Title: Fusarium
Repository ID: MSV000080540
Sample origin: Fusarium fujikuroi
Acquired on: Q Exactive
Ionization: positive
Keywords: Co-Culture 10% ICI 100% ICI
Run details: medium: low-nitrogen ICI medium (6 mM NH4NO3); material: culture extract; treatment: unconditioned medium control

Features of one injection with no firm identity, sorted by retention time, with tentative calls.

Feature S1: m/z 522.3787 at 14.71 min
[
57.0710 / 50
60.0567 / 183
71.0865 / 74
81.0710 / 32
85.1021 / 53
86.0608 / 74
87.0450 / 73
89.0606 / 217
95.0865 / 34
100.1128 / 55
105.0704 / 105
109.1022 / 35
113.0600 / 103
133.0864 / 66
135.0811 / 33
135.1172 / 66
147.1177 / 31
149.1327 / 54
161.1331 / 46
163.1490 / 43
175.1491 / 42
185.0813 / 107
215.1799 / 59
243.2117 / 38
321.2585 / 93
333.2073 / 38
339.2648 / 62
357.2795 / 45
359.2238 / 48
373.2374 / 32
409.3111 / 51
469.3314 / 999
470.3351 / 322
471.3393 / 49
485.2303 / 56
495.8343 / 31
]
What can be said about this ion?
Ion C30H52NO6+, likely [M+NH4]+ of C30H48O6; structure open. Class: Steroids and steroid derivatives. Estimated probability 0.87.
Fragment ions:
- 57.0710 C4H9+
- 71.0865 C5H11+
- 85.1021 C6H13+
- 87.0450 C4H7O2+
- 105.0704 C8H9+
- 113.0600 C6H9O2+
- 135.1172 C10H15+
- 149.1327 C11H17+
- 161.1331 C12H17+
- 163.1490 C12H19+
- 175.1491 C13H19+
- 185.0813 C9H13O4+
- 215.1799 C16H23+
- 357.2795 C24H37O2+
- 409.3111 C28H41O2+
- 469.3314 C30H45O4+ loss of 2 H2O + NH3

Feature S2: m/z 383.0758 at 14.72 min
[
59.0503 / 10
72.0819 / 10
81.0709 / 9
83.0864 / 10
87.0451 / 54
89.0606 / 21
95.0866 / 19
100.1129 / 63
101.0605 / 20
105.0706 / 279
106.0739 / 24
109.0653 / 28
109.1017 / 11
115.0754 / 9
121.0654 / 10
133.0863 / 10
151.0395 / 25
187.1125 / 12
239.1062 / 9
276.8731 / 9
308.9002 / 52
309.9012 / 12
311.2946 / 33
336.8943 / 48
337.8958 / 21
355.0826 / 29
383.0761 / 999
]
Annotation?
Neutral losses: CO to 355.0826. Fragments with one fitting formula: 109.0653 C7H9O+, 105.0706 C8H9+, 101.0605 C5H9O2+, 100.1129 C6H14N+, 95.0866 C7H11+, 89.0606 C4H9O2+, 87.0451 C4H7O2+.

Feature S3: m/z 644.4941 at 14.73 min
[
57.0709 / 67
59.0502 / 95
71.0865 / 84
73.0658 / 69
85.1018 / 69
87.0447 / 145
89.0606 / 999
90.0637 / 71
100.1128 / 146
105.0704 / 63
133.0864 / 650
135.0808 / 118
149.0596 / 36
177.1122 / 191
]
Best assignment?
Tentatively CCCCCCCCCCCCOCCOCCOCCOCCOCCOCCOCCOCCOCCOCCO or a related isomer (C32H66O11, [M+NH4]+). Class: Organooxygen compounds. Estimated probability 0.60.
Fragment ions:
- 57.0709 C4H9+
- 59.0502 C3H7O+
- 71.0865 C5H11+
- 73.0658 C4H9O+
- 85.1018 C6H13+
- 87.0447 C4H7O2+
- 89.0606 C4H9O2+
- 105.0704 C8H9+
- 133.0864 C6H13O3+
- 135.0808 C9H11O+
- 177.1122 C8H17O4+
Candidates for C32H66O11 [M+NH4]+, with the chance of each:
- CCCCCCCCCCCCOCCOCCOCCOCCOCCOCCOCCOCCOCCOCCO, p=0.60
- something else, p=0.40

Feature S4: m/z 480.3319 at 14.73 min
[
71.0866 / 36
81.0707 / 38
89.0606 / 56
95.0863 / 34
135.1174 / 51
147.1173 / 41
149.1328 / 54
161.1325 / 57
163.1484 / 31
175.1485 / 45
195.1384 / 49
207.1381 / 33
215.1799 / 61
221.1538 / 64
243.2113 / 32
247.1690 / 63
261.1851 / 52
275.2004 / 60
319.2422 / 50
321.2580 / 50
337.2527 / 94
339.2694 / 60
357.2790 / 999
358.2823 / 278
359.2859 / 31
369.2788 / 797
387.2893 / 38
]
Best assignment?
Ion formula probably C27H46NO6+. Class: Steroids and steroid derivatives. Estimated probability 0.88.
Fragment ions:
- 135.1174 C10H15+
- 147.1173 C11H15+
- 149.1328 C11H17+
- 161.1325 C12H17+
- 175.1485 C13H19+
- 195.1384 C12H19O2+
- 215.1799 C16H23+
- 221.1538 C14H21O2+
- 247.1690 C16H23O2+
- 261.1851 C17H25O2+
- 275.2004 C18H27O2+
- 319.2422 C24H31+
- 321.2580 C24H33+
- 337.2527 C24H33O+
- 339.2694 C24H35O+
- 357.2790 C24H37O2+
- 369.2788 C25H37O2+

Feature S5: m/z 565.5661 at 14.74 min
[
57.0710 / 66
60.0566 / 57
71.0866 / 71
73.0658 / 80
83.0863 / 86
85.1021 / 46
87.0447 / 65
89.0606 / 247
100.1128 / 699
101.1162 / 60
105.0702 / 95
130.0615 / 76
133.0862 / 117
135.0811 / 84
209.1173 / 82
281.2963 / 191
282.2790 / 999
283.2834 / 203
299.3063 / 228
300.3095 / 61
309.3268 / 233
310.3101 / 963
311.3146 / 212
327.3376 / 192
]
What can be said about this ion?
Tentatively N-[2-(hexadecanoylamino)ethyl]octadecanamide, CCCCCCCCCCCCCCCCCC(=O)NCCNC(=O)CCCCCCCCCCCCCCC or a related isomer (C36H72N2O2, [M+H]+). Estimated probability 0.69.
Fragment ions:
- 57.0710 C4H9+
- 71.0866 C5H11+
- 73.0658 C4H9O+
- 83.0863 C6H11+
- 85.1021 C6H13+
- 87.0447 C4H7O2+
- 100.1128 C6H14N+
- 105.0702 C8H9+
- 135.0811 C9H11O+
- 281.2963 C18H37N2+
- 282.2790 C18H36NO+
- 299.3063 C18H39N2O+
- 309.3268 C20H41N2+
- 310.3101 C20H40NO+
- 327.3376 C20H43N2O+
Candidates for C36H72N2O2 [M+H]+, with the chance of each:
- N-[2-(hexadecanoylamino)ethyl]octadecanamide, CCCCCCCCCCCCCCCCCC(=O)NCCNC(=O)CCCCCCCCCCCCCCC, p=0.69
- something else, p=0.31

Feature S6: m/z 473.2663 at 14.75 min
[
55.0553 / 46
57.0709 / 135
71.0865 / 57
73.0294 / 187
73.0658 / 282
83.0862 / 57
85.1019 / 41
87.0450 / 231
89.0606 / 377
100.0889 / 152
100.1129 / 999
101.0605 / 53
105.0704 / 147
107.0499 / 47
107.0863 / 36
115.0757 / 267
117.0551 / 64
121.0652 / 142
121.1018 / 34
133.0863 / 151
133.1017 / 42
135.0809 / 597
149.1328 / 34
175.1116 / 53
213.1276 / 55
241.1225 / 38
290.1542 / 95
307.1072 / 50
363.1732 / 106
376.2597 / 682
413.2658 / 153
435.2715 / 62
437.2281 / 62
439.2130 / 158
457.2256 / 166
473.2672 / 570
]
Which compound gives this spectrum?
Fragments with one fitting formula: 135.0809 C9H11O+, 133.0863 C6H13O3+, 121.0652 C8H9O+, 117.0551 C5H9O3+, 115.0757 C6H11O2+, 105.0704 C8H9+, 101.0605 C5H9O2+, 100.1129 C6H14N+, 89.0606 C4H9O2+, 87.0450 C4H7O2+, 83.0862 C6H11+, 73.0658 C4H9O+, 73.0294 C3H5O2+, 71.0865 C5H11+.

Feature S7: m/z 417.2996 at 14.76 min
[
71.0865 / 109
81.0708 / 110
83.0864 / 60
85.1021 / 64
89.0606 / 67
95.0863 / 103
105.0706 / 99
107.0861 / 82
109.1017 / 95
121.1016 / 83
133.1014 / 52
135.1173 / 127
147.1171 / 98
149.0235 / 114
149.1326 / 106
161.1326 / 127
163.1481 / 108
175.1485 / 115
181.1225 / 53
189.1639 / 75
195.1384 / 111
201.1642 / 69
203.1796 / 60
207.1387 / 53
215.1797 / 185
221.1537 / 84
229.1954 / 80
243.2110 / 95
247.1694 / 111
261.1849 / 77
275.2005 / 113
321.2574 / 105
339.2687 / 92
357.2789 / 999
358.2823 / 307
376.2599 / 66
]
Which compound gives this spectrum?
Ion formula probably C26H41O4+. Class: Steroids and steroid derivatives. Estimated probability 0.79.
Fragment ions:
- 71.0865 C5H11+
- 81.0708 C6H9+
- 83.0864 C6H11+
- 85.1021 C6H13+
- 95.0863 C7H11+
- 105.0706 C8H9+
- 107.0861 C8H11+
- 109.1017 C8H13+
- 121.1016 C9H13+
- 133.1014 C10H13+
- 135.1173 C10H15+
- 147.1171 C11H15+
- 149.0235 C8H5O3+
- 149.1326 C11H17+
- 161.1326 C12H17+
- 163.1481 C12H19+
- 175.1485 C13H19+
- 181.1225 C11H17O2+
- 189.1639 C14H21+
- 195.1384 C12H19O2+
- 201.1642 C15H21+
- 203.1796 C15H23+
- 207.1387 C13H19O2+
- 215.1797 C16H23+
- 221.1537 C14H21O2+
- 229.1954 C17H25+
- 243.2110 C18H27+
- 247.1694 C16H23O2+
- 261.1849 C17H25O2+
- 275.2005 C18H27O2+
- 321.2574 C24H33+ loss of C2H8O4
- 339.2687 C24H35O+ loss of C2H6O3
- 357.2789 C24H37O2+ loss of C2H4O2

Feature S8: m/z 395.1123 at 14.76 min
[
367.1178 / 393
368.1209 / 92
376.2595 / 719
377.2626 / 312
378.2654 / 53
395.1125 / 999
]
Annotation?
Ion formula probably C22H19O7+.

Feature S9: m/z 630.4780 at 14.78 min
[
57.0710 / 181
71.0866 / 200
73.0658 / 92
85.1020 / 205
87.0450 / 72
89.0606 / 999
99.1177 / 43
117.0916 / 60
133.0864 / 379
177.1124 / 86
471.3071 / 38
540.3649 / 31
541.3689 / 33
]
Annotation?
Tentatively CCCCCCCCCCCOCCOCCOCCOCCOCCOCCOCCOCCOCCOCCO or a related isomer (C31H64O11, [M+NH4]+). Class: Organooxygen compounds. Estimated probability 0.60.
Fragment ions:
- 57.0710 C4H9+
- 71.0866 C5H11+
- 73.0658 C4H9O+
- 85.1020 C6H13+
- 87.0450 C4H7O2+
- 89.0606 C4H9O2+
- 99.1177 C7H15+
- 117.0916 C6H13O2+
- 133.0864 C6H13O3+
- 177.1124 C8H17O4+
Candidates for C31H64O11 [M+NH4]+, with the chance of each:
- CCCCCCCCCCCOCCOCCOCCOCCOCCOCCOCCOCCOCCOCCO, p=0.60
- something else, p=0.40

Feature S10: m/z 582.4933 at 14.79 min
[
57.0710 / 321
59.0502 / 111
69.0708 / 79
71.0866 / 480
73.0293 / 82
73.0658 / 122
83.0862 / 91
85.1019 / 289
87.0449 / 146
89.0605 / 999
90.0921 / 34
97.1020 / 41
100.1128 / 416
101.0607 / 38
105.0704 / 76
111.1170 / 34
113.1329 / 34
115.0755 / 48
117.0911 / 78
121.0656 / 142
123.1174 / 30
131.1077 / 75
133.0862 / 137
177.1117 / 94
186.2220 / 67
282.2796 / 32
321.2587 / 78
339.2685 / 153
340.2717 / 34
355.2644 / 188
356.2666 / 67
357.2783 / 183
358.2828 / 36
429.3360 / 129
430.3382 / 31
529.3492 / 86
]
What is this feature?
Ion formula probably C31H68NO8+. Class: Organooxygen compounds. Estimated probability 0.90.
Fragment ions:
- 57.0710 C4H9+
- 59.0502 C3H7O+
- 69.0708 C5H9+
- 71.0866 C5H11+
- 73.0293 C3H5O2+
- 73.0658 C4H9O+
- 83.0862 C6H11+
- 85.1019 C6H13+
- 87.0449 C4H7O2+
- 97.1020 C7H13+
- 105.0704 C8H9+
- 115.0755 C6H11O2+
- 117.0911 C6H13O2+
- 121.0656 C8H9O+
- 131.1077 C7H15O2+
- 186.2220 C12H28N+

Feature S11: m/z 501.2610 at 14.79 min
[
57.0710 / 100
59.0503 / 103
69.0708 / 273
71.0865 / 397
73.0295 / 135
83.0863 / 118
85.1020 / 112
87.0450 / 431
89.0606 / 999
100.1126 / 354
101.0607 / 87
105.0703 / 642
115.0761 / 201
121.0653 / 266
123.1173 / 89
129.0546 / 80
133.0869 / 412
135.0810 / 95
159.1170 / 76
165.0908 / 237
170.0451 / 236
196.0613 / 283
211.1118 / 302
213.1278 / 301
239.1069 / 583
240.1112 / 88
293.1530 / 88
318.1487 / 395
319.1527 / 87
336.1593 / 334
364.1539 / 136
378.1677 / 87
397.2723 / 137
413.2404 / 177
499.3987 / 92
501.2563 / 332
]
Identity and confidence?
Ion formula probably C27H42KO6+. This ion alone may not settle the call. Estimated probability 0.65.
Fragment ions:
- 57.0710 C4H9+
- 59.0503 C3H7O+
- 69.0708 C5H9+
- 71.0865 C5H11+
- 73.0295 C3H5O2+
- 83.0863 C6H11+
- 85.1020 C6H13+
- 87.0450 C4H7O2+
- 101.0607 C5H9O2+
- 105.0703 C8H9+
- 115.0761 C6H11O2+
- 121.0653 C8H9O+
- 123.1173 C9H15+
- 129.0546 C6H9O3+
- 135.0810 C9H11O+
- 159.1170 C12H15+
- 165.0908 C10H13O2+
- 211.1118 C15H15O+
- 213.1278 C15H17O+
- 239.1069 C16H15O2+
- 293.1530 C15H26KO3+
- 318.1487 C18H22O5+•
- 336.1593 C18H24O6+•

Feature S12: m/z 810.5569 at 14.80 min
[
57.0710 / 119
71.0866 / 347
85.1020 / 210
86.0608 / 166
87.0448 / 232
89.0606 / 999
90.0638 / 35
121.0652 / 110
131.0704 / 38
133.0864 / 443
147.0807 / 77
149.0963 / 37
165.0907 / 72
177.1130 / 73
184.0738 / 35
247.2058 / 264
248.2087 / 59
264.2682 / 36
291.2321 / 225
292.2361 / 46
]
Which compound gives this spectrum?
Tentatively CCCCCCCCCc1ccc(OCCOCCOCCOCCOCCOCCOCCOCCOCCOCCOCCOCCOCCO)cc1 or a related isomer (C41H76O14, [M+NH4]+). Estimated probability 0.52.
Fragment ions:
- 57.0710 C4H9+
- 71.0866 C5H11+
- 85.1020 C6H13+
- 87.0448 C4H7O2+
- 89.0606 C4H9O2+
- 121.0652 C8H9O+
- 133.0864 C6H13O3+
- 147.0807 C10H11O+
- 165.0907 C10H13O2+
- 177.1130 C8H17O4+
- 247.2058 C17H27O+
- 291.2321 C19H31O2+
Candidates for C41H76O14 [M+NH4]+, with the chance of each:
- CCCCCCCCCc1ccc(OCCOCCOCCOCCOCCOCCOCCOCCOCCOCCOCCOCCOCCO)cc1, p=0.23
- CCCCCCC(C)(C)c1ccc(OCCOCCOCCOCCOCCOCCOCCOCCOCCOCCOCCOCCOCCO)cc1, p=0.05
- CCC(C)CCC(CC)c1ccc(OCCOCCOCCOCCOCCOCCOCCOCCOCCOCCOCCOCCOCCO)cc1, p=0.05
- CCCCCC(C)(CC)c1ccc(OCCOCCOCCOCCOCCOCCOCCOCCOCCOCCOCCOCCOCCO)cc1, p=0.03
- something else, p=0.64

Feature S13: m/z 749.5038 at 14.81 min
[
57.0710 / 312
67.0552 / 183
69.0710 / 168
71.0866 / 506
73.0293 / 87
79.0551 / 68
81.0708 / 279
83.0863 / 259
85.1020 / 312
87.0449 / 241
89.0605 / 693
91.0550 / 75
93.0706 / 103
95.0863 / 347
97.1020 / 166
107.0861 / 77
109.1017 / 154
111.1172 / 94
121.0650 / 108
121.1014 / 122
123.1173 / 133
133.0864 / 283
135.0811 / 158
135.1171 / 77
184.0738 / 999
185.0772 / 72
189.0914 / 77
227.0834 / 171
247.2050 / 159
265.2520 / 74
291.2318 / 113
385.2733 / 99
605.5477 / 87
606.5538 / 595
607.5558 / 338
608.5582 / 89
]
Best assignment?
Fragments with one fitting formula: 135.1171 C10H15+, 135.0811 C9H11O+, 133.0864 C6H13O3+, 123.1173 C9H15+, 121.1014 C9H13+, 111.1172 C8H15+, 109.1017 C8H13+, 107.0861 C8H11+, 97.1020 C7H13+, 95.0863 C7H11+, 93.0706 C7H9+, 91.0550 C7H7+, 89.0605 C4H9O2+, 87.0449 C4H7O2+, 85.1020 C6H13+, 83.0863 C6H11+, 81.0708 C6H9+, 79.0551 C6H7+, 73.0293 C3H5O2+, 67.0552 C5H7+.

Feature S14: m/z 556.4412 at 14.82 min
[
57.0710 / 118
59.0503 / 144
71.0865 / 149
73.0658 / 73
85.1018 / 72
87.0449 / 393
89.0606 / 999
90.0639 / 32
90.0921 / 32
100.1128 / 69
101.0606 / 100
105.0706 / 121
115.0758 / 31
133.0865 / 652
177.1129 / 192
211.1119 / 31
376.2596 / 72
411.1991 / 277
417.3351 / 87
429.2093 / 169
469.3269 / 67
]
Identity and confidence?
Tentatively Octaethylene glycol monododecyl ether, CCCCCCCCCCCCOCCOCCOCCOCCOCCOCCOCCOCCO or a related isomer (C28H58O9, [M+NH4]+). Class: Organooxygen compounds. Estimated probability 0.66.
Fragment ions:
- 57.0710 C4H9+
- 59.0503 C3H7O+
- 71.0865 C5H11+
- 73.0658 C4H9O+
- 85.1018 C6H13+
- 87.0449 C4H7O2+
- 89.0606 C4H9O2+
- 101.0606 C5H9O2+
- 105.0706 C8H9+
- 133.0865 C6H13O3+
- 177.1129 C8H17O4+
Candidates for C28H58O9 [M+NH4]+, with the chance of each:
- Octaethylene glycol monododecyl ether, CCCCCCCCCCCCOCCOCCOCCOCCOCCOCCOCCOCCO, p=0.66
- something else, p=0.34

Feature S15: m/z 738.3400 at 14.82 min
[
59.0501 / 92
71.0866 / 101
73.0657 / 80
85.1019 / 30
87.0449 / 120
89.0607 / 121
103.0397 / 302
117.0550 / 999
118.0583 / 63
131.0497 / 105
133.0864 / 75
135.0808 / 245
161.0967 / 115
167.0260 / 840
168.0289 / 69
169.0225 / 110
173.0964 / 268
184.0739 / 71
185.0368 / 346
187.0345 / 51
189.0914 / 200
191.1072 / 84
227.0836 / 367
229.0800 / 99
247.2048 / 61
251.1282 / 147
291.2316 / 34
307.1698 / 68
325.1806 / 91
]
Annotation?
Fragments with one fitting formula: 135.0808 C9H11O+, 133.0864 C6H13O3+, 117.0550 C5H9O3+, 103.0397 C4H7O3+, 89.0607 C4H9O2+, 87.0449 C4H7O2+, 73.0657 C4H9O+, 59.0501 C3H7O+.

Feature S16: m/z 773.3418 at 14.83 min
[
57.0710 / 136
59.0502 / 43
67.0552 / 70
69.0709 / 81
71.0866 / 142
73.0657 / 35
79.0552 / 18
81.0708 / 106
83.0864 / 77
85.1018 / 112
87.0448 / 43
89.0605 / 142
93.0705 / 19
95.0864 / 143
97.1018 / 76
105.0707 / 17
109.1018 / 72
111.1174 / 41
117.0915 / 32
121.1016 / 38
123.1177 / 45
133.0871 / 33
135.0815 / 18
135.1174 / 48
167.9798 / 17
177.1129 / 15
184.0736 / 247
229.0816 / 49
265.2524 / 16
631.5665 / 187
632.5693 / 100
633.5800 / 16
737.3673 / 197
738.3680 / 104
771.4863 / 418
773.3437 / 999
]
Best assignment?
Neutral losses: HCl to 737.3673. Fragments with one fitting formula: 135.1174 C10H15+, 133.0871 C6H13O3+, 123.1177 C9H15+, 121.1016 C9H13+, 117.0915 C6H13O2+, 111.1174 C8H15+, 109.1018 C8H13+, 97.1018 C7H13+, 95.0864 C7H11+, 89.0605 C4H9O2+, 87.0448 C4H7O2+, 85.1018 C6H13+, 83.0864 C6H11+, 81.0708 C6H9+, 73.0657 C4H9O+, 71.0866 C5H11+, 67.0552 C5H7+.
